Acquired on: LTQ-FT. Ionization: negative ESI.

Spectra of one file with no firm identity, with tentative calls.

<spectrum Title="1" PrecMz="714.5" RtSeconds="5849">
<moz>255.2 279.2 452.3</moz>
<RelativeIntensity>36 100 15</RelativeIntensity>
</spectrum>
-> Best ion formula, uncertain: C39H73NO8P-.

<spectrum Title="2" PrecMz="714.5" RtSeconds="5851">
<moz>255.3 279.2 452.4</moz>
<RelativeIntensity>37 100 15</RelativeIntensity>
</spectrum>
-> C39H73NO8P-; most likely C39H74NO8P as [M-H]-. No structure assigned. Class: Glycerophospholipids.

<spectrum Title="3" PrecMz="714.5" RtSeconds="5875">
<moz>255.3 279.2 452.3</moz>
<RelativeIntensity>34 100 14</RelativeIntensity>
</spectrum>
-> Composition C39H73NO8P-; not identified further. A better scan would help confirm this.

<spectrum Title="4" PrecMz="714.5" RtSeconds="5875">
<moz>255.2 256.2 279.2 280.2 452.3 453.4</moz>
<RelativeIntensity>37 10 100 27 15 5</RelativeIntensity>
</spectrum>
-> Composition C39H73NO8P-; not identified further.

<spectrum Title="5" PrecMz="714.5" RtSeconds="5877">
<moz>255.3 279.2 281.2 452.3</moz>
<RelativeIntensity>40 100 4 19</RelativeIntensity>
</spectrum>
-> Composition C39H73NO8P-; not identified further.

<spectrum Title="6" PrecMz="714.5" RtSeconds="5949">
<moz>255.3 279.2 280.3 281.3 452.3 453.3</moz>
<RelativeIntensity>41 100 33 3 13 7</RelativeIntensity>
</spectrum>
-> Best ion formula, uncertain: C39H73NO8P-.

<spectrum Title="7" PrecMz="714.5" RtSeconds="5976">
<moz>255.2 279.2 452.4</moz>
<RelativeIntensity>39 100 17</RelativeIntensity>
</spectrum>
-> A weak lead: PE 34:2, C39H74NO8P, [M-H]-.

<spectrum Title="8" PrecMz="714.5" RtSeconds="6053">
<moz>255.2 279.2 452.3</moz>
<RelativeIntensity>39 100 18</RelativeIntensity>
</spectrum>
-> Best ion formula, uncertain: C39H73NO8P-.
